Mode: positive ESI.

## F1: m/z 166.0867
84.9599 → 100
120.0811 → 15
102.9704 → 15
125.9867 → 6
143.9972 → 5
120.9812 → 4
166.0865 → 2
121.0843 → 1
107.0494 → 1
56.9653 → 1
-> Ion formula C9H12NO2+; adduct and structure open. Some main peaks are unassigned, so the spectrum may be mixed. tR 46 s.

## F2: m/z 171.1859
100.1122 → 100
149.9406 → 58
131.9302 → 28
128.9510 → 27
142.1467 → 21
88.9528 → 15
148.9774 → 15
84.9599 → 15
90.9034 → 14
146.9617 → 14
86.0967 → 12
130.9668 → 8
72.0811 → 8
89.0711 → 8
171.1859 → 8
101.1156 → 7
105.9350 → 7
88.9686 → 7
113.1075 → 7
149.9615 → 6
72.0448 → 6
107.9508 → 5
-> Likely formula C10H22N2 ([M+H]+, ion C10H23N2+). Some main peaks are unassigned, so the spectrum may be mixed. tR 29 s.

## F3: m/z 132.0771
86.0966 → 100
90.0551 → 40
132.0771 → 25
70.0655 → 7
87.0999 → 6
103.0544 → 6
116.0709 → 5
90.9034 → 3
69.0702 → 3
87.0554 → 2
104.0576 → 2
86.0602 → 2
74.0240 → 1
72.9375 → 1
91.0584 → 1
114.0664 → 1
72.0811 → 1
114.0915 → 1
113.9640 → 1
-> Ion formula C4H10N3O2+; adduct and structure open. Some main peaks are unassigned, so the spectrum may be mixed. tR 31 s.

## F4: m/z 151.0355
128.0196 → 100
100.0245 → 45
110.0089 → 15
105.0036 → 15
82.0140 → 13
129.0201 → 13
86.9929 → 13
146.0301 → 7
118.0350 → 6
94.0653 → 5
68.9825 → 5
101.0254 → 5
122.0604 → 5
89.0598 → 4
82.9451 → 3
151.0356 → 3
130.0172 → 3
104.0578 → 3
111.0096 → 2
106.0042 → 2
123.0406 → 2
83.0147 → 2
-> Reads as magnesium adduct ion (MgC5H7N2O2+). Confidence 0.79. tR 31 s.

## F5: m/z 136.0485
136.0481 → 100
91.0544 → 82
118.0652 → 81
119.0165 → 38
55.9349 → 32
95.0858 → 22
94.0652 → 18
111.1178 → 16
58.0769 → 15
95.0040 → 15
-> Ion formula C4H7N3NaO+; adduct and structure open. Another ion of the same compound would help confirm this. tR 31 s.

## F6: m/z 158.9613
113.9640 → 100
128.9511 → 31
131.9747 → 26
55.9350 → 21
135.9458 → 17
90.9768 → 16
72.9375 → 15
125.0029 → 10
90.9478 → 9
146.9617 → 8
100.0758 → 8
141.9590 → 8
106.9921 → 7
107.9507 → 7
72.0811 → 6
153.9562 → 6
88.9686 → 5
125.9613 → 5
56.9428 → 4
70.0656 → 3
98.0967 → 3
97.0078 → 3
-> Reads as inorganic or metal-containing ion. Confidence 0.80. tR 36 s.

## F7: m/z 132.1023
86.0966 → 100 (C5H12N+)
90.0551 → 38 (C3H8NO2+)
70.0655 → 7 (C4H8N+)
87.0999 → 6
103.0544 → 4
90.9034 → 4
116.0709 → 4
132.1022 → 3 (C6H14NO2+ precursor)
72.9375 → 3
86.0603 → 3
69.0702 → 3
87.0554 → 2
72.0812 → 2
114.0918 → 2
74.0240 → 2
113.9640 → 2
125.0029 → 2
104.0577 → 1
106.9922 → 1
115.0504 → 1
-> Tentatively Leucine, CC(C)CC(N)C(=O)O or a related isomer (C6H13NO2, [M+H]+). Class: Carboxylic acids and derivatives. Confidence 0.54. tR 33 s.
Possible structures for C6H13NO2 [M+H]+ (probability): Leucine, CC(C)CC(N)C(=O)O, p=54%; Isoleucine, CCC(C)C(N)C(=O)O, p=6%; other, p=40%

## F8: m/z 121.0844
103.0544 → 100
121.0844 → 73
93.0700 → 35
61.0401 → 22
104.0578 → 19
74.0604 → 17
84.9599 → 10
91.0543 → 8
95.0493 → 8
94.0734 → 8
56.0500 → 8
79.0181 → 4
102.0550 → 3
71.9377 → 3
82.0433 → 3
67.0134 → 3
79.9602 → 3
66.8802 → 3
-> Ion formula C8H10N+; adduct and structure open. The selected precursor is its M+1 isotope peak. Confidence 0.98. tR 34 s.

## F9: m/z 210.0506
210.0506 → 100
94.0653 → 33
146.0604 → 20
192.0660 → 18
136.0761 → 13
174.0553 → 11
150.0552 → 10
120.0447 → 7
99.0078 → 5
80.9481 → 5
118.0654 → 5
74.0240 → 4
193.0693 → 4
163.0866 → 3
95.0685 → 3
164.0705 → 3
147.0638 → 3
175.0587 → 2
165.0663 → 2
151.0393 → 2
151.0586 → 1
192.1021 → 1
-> Low-mass fragments fit 99.0078 C4H3O3+, 74.0240 C2H4NO2+. No formula scored well. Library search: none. tR 32 s.

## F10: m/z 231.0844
85.0286 → 100 (C4H5O2+)
231.0843 → 98 (C8H16NaO6+ precursor)
173.0811 → 15 (C8H13O4+)
60.0812 → 9
208.9556 → 7
134.0949 → 4
61.0394 → 4
126.8566 → 4
61.9028 → 4
-> Likely formula C8H16O6 ([M+Na]+, ion C8H16NaO6+). This scan alone may not settle the call. Confidence 0.75. tR 36 s.
Possible structures for C8H16O6 [M+Na]+ (probability): Eleutheroside C, CCOC1OC(CO)C(O)C(O)C1O, p=12%; 2-(2-hydroxyethoxy)-6-methyloxane-3,4,5-triol, CC1OC(OCCO)C(O)C(O)C1O, p=3%; other, p=85%

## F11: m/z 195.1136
195.1135 → 100 (C10H15N2O2+ precursor)
70.0655 → 44 (C4H8N+)
135.0444 → 18 (C8H7O2+)
98.0602 → 11 (C5H8NO+)
89.0598 → 7
149.9619 → 6
58.0656 → 6 (C3H8N+)
121.0287 → 5 (C7H5O2+)
137.0604 → 4 (C8H9O2+)
172.9777 → 4
136.0478 → 4
125.9647 → 3
131.9513 → 3
71.0688 → 2
160.0434 → 2
83.9299 → 2
140.8653 → 2
80.9483 → 2
107.0860 → 2 (C8H11+)
93.0704 → 2 (C7H9+)
126.9725 → 2
102.9481 → 2
-> Tentatively O=C1C2CCCN2C(=O)C2CCCN12 or a related isomer (C10H14N2O2, [M+H]+). Confidence 0.59. tR 52 s.
Possible structures for C10H14N2O2 [M+H]+ (probability): O=C1C2CCCN2C(=O)C2CCCN12, p=59%; C=CCC1NC(=O)C2CCCN2C1=O, p=3%; other, p=38%

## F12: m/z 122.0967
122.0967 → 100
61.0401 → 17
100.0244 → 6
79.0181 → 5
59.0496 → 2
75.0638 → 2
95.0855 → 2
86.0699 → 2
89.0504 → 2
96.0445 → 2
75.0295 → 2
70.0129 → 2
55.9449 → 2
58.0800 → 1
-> Ion formula C8H12N+; adduct and structure open. This scan alone may not settle the call. tR 29 s.

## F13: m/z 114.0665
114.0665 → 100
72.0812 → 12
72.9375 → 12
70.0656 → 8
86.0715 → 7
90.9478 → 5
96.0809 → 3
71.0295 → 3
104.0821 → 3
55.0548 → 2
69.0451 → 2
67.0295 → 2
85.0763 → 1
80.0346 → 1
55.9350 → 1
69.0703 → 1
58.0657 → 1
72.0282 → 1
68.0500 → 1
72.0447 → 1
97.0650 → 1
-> Best ion formula, uncertain: C4H8N3O+. tR 38 s.

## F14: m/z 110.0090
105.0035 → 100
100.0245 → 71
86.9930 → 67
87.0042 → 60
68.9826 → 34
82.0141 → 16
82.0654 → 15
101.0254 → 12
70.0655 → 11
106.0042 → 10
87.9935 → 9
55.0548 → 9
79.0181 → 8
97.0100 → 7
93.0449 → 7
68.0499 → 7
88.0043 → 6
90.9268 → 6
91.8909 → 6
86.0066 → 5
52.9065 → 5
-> Reads as magnesium adduct ion (MgC3H4NO2+). Confidence 0.78. tR 48 s.

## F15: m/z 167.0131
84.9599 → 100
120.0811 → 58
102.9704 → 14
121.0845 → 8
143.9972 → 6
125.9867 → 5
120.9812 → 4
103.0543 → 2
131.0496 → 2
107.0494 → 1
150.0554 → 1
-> Reads as calcium adduct ion (CaC5H7N2O2+). Confidence 0.86. tR 39 s.

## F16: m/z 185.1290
126.0917 → 100 (C7H12NO+)
125.1077 → 27 (C7H13N2+)
185.1290 → 21 (C9H17N2O2+ precursor)
143.1183 → 13 (C7H15N2O+)
84.9599 → 12
100.0759 → 7 (C5H10NO+)
127.0950 → 7
98.0601 → 6 (C5H8NO+)
143.9973 → 3
117.9800 → 3
114.9566 → 2
162.0076 → 2
163.9403 → 2
102.9706 → 2
116.9721 → 1
144.1216 → 1
167.1180 → 1
-> Tentatively N-[3-(2-oxopyrrolidin-1-yl)propyl]acetamide, CC(=O)NCCCN1CCCC1=O (C9H16N2O2, [M+H]+). Confidence 0.51. tR 42 s.
Possible structures for C9H16N2O2 [M+H]+ (probability): N-[3-(2-oxopyrrolidin-1-yl)propyl]acetamide, CC(=O)NCCCN1CCCC1=O, p=51%; other, p=49%

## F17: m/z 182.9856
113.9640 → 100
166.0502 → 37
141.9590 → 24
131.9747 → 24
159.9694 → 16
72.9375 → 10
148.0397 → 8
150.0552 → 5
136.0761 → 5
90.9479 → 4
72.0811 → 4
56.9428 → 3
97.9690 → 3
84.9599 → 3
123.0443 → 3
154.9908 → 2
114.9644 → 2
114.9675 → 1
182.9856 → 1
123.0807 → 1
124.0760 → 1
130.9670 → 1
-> Reads as inorganic or metal-containing ion. Confidence 0.80. tR 33 s.

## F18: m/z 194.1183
194.1182 → 100 (C11H16NO2+ precursor)
89.0599 → 44
135.0444 → 40 (C8H7O2+)
58.0657 → 15 (C3H8N+)
133.0864 → 9
130.0172 → 7
126.9721 → 5
149.9618 → 5
164.0707 → 4 (C9H10NO2+)
94.0652 → 4 (C6H8N+)
170.9733 → 4
136.0482 → 4
138.0668 → 3
107.0707 → 3
95.0684 → 3
154.9671 → 3
107.0494 → 3 (C7H7O+)
125.9646 → 3
172.9779 → 3
135.0809 → 3 (C9H11O+)
91.8921 → 2
103.9935 → 2
-> Ion formula C11H16NO2+; adduct and structure open. This scan alone may not settle the call. Confidence 0.97. tR 37 s.
Possible structures (probability): (3-carboxyphenyl)methyl-trimethylazanium, C[N+](C)(C)Cc1cccc(C(=O)O)c1 as [M]+, p=20%; (4-carboxyphenyl)methyl-trimethylazanium, C[N+](C)(C)Cc1ccc(C(=O)O)cc1 as [M]+, p=15%; 1,3-Benzodioxolylbutanamine, CCC(N)Cc1ccc2c(c1)OCO2 as [M+H]+, p=10%; other, p=55%

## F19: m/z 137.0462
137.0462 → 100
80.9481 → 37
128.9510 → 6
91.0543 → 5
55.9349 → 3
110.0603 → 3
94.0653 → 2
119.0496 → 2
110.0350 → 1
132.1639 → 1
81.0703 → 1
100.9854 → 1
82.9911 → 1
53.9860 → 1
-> Ion formula C5H5N4O+; adduct and structure open. tR 28 s.

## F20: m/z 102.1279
102.1279 → 100 (C6H16N+ precursor)
74.0967 → 13 (C4H12N+)
84.9599 → 7
58.0656 → 4 (C3H8N+)
57.0704 → 4 (C4H9+)
56.9653 → 3
60.0449 → 2
72.0811 → 2 (C4H10N+)
74.0604 → 1
84.0809 → 1
79.0182 → 1
75.1001 → 1
85.0285 → 1
60.0561 → 1
-> Likely formula C6H15N ([M+H]+, ion C6H16N+). Class: Organonitrogen compounds. Confidence 0.83. tR 49 s.
Possible structures for C6H15N [M+H]+ (probability): Triethylamine, CCN(CC)CC, p=60%; other, p=40%

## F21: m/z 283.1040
151.0618 → 100 (C6H7N4O+)
80.9481 → 26
164.9209 → 19
150.0779 → 11
152.0574 → 10
90.9768 → 10
137.0464 → 9 (C5H5N4O+)
61.0402 → 5
163.9752 → 5
227.8497 → 5
146.9732 → 5
74.0052 → 4
198.1739 → 4
148.9652 → 4
149.8696 → 4
176.9831 → 4
95.0103 → 4
152.0650 → 4
192.7668 → 4
185.0657 → 4
74.0222 → 3
-> Likely formula C11H14N4O5 ([M+H]+, ion C11H15N4O5+). Confidence 0.72. tR 30 s.
Possible structures for C11H14N4O5 [M+H]+ (probability): 1-Methylinosine, Cn1cnc2c(ncn2C2OC(CO)C(O)C2O)c1=O, p=20%; 6-O-methylinosine, COc1ncnc2c1ncn2C1OC(CO)C(O)C1O, p=15%; Cn1cnc(=O)c2ncn(C3OC(CO)C(O)C3O)c21, p=3%; dehydrocoformycin, O=C1CNC=Nc2c1ncn2C1OC(CO)C(O)C1O, p=3%; other, p=59%

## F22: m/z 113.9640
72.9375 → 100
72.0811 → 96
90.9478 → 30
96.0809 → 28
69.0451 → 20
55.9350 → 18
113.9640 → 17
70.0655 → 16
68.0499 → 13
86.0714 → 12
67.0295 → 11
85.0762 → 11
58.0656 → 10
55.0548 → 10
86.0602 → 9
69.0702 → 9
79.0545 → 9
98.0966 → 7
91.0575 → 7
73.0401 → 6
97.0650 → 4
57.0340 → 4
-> Reads as iron adduct ion (FeC2H4NO+). This scan alone may not settle the call. Confidence 0.95. tR 50 s.

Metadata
Species: Homo sapiens
Instrument: Q Exactive
Run details: material: serum
Title: U19 T1000 Serum Untargeted Metabolomics
MassIVE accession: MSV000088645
